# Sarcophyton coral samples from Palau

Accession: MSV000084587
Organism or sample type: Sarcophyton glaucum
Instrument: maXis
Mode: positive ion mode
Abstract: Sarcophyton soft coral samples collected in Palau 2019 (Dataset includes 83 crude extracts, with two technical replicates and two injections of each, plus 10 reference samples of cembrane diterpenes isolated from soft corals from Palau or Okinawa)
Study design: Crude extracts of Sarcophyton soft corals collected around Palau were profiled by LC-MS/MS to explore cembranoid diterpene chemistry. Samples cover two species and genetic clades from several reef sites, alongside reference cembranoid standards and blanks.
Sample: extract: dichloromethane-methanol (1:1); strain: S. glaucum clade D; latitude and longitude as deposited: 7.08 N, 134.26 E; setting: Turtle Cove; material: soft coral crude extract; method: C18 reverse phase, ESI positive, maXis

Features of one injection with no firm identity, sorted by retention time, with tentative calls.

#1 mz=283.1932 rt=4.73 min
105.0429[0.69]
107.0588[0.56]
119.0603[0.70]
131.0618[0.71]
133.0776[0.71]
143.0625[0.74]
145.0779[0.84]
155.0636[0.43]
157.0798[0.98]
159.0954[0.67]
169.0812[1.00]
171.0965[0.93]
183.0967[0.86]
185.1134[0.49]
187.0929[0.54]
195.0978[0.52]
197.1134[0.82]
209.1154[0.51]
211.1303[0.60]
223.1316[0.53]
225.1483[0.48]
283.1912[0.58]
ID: Fragments with one fitting formula: 119.0603 C7H7N2+.

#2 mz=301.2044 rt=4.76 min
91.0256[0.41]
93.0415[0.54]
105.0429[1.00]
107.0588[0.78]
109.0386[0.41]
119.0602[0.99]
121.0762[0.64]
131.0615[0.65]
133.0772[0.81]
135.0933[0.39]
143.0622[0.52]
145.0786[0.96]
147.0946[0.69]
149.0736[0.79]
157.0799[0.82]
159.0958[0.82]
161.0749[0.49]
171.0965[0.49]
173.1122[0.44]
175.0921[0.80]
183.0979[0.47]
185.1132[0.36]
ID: Unknown.

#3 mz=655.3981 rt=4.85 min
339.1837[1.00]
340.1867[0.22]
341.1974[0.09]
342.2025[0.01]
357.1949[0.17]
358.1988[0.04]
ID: Ion formula C40H56NaO6+; adduct and structure open. Much of the strong signal is not assigned to this ion.

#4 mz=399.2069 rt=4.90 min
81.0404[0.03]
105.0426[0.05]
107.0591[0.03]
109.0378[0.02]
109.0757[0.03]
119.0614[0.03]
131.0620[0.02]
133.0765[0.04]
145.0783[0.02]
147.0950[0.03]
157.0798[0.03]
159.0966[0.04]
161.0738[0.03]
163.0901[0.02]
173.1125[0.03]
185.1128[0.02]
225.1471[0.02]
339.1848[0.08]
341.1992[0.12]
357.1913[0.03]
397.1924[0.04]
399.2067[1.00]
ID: Losses from the precursor: C2H4O2 to 339.1848. Fragments with one fitting formula: 109.0757 C6H9N2+.

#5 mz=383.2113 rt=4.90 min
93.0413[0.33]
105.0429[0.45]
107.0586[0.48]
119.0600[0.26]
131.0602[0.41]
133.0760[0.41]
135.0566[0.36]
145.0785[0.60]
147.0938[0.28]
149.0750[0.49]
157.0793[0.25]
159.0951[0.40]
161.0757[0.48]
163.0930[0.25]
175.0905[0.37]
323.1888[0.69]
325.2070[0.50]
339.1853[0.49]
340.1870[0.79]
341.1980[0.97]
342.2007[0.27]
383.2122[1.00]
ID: Losses from the precursor: C2H4O2 to 323.1888. Fragments with one fitting formula: 119.0600 C7H7N2+.

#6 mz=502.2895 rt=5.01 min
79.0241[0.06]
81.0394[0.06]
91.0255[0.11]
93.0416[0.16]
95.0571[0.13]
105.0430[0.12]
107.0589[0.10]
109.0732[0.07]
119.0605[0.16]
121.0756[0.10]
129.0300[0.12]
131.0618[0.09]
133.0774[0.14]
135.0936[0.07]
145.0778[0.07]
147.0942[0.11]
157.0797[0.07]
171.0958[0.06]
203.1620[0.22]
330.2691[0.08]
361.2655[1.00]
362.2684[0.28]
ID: Fragments with one fitting formula: 119.0605 C7H7N2+.

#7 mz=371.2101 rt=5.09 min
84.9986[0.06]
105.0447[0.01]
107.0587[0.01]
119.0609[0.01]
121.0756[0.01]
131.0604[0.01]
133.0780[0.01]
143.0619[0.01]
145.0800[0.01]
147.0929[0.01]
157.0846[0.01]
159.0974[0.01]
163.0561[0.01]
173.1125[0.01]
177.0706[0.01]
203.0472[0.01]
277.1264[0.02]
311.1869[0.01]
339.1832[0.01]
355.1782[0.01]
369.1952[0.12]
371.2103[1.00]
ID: Fragments with one fitting formula: 119.0609 C7H7N2+, 105.0447 C6H5N2+.

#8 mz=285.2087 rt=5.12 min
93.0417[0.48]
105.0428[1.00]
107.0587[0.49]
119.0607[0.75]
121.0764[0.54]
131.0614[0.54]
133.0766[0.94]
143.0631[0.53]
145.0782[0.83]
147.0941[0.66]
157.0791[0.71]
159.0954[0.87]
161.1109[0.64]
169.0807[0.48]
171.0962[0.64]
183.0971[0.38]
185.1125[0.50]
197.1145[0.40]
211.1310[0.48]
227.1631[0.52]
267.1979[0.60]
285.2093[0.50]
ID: Losses from the precursor: H2O to 267.1979. Fragments with one fitting formula: 119.0607 C7H7N2+.

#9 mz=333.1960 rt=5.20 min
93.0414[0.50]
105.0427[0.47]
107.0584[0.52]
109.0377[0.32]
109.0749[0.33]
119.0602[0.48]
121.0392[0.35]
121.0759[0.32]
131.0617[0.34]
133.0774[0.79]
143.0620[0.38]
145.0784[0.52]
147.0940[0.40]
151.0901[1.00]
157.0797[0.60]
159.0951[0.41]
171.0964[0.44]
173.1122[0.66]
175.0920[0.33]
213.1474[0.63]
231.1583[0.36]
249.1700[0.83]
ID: Fragments with one fitting formula: 119.0602 C7H7N2+.

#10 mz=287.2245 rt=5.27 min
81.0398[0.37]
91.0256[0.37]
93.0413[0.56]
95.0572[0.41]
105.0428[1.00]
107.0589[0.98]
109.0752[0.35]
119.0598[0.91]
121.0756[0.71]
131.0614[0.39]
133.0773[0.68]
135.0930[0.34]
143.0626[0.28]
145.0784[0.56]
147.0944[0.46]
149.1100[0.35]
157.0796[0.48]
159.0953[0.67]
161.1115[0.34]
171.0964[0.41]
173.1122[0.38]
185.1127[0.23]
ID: Unassigned.

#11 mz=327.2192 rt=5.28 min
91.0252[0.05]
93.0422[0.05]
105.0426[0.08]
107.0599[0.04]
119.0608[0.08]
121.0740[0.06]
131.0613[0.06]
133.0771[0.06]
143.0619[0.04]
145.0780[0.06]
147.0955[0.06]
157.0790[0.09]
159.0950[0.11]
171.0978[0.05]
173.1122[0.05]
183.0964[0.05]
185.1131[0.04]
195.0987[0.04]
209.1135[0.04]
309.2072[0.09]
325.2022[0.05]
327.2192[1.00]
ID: Losses from the precursor: H2O to 309.2072. Fragments with one fitting formula: 119.0608 C7H7N2+, 107.0599 C6H7N2+.

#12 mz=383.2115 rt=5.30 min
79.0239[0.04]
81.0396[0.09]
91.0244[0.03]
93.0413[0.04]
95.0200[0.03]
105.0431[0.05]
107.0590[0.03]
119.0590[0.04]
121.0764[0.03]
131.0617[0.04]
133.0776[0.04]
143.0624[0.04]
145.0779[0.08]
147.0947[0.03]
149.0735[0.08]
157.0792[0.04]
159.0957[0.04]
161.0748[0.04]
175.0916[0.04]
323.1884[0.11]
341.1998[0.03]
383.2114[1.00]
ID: Losses from the precursor: C2H2O to 341.1998.

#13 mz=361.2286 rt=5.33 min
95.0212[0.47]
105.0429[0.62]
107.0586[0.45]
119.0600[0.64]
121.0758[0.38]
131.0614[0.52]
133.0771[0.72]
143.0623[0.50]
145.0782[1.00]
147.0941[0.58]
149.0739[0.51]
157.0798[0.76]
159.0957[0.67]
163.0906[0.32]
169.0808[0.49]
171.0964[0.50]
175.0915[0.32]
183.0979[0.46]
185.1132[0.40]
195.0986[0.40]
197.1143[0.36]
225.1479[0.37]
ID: Fragments with one fitting formula: 119.0600 C7H7N2+.

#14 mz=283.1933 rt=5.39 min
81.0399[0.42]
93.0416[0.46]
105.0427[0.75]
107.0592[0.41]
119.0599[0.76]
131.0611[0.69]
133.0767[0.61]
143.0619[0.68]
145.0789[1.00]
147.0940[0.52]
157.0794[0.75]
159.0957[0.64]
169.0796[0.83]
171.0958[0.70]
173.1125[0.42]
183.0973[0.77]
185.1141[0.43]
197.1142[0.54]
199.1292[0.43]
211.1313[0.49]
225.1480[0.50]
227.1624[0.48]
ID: No annotation.

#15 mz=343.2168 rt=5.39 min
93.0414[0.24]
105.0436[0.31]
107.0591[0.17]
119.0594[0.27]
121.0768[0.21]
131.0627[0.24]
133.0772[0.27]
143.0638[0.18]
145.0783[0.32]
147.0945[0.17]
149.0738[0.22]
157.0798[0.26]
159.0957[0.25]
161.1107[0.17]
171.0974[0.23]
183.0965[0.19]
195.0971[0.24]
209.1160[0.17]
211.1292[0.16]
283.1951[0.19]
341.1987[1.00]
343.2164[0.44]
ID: Losses from the precursor: C2H4O2 to 283.1951.

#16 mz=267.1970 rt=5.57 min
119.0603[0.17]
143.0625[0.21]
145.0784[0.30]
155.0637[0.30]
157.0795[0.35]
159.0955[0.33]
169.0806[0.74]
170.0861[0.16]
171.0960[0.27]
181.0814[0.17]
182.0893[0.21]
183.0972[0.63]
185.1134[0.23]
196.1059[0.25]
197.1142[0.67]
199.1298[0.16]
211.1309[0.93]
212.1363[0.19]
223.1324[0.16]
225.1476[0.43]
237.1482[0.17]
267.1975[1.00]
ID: Unknown.

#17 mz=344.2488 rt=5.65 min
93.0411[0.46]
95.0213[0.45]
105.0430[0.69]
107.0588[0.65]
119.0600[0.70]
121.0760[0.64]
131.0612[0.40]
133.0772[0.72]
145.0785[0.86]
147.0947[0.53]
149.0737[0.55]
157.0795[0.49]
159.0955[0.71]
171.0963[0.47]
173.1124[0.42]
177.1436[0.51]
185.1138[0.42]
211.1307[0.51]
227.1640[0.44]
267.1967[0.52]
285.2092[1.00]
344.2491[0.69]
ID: Fragments with one fitting formula: 119.0600 C7H7N2+.

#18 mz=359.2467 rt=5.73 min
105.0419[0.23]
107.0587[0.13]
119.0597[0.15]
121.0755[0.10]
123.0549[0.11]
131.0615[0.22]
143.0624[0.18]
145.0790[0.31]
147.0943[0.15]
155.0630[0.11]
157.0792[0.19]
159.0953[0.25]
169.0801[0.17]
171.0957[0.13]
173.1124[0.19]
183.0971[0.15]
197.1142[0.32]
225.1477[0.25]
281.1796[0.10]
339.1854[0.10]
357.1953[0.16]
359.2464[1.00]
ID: Fragments with one fitting formula: 123.0549 C6H7N2O+.

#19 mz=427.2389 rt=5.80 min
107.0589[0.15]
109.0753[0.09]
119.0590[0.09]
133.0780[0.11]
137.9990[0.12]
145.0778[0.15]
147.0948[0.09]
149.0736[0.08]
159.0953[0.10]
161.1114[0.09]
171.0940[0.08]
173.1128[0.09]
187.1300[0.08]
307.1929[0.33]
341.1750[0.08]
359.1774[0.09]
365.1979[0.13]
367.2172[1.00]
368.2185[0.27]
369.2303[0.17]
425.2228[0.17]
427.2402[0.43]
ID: Losses from the precursor: C2H4O2 to 367.2172.

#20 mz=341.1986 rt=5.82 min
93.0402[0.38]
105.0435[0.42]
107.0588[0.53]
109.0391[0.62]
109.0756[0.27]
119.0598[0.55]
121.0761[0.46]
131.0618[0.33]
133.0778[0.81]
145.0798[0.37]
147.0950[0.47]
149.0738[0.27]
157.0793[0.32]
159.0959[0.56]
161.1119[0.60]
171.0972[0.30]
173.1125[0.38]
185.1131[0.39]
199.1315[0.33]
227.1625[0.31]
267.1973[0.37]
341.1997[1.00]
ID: Losses from the precursor: C2H2O3 to 267.1973. Fragments with one fitting formula: 119.0598 C7H7N2+, 109.0756 C6H9N2+, 109.0391 C5H5N2O+.

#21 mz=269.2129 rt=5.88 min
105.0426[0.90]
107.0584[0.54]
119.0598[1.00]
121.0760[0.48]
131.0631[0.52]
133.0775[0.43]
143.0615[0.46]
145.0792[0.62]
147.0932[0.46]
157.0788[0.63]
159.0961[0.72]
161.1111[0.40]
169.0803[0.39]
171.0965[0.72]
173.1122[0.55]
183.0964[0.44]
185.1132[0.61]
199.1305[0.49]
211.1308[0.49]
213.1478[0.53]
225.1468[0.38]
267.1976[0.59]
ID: Not annotated.

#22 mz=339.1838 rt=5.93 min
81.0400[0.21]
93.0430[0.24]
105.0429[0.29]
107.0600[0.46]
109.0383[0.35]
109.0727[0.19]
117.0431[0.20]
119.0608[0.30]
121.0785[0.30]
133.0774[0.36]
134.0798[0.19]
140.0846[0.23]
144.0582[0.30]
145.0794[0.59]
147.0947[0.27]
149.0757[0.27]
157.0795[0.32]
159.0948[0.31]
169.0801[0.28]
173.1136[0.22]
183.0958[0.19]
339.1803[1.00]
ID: Fragments with one fitting formula: 119.0608 C7H7N2+, 107.0600 C6H7N2+.
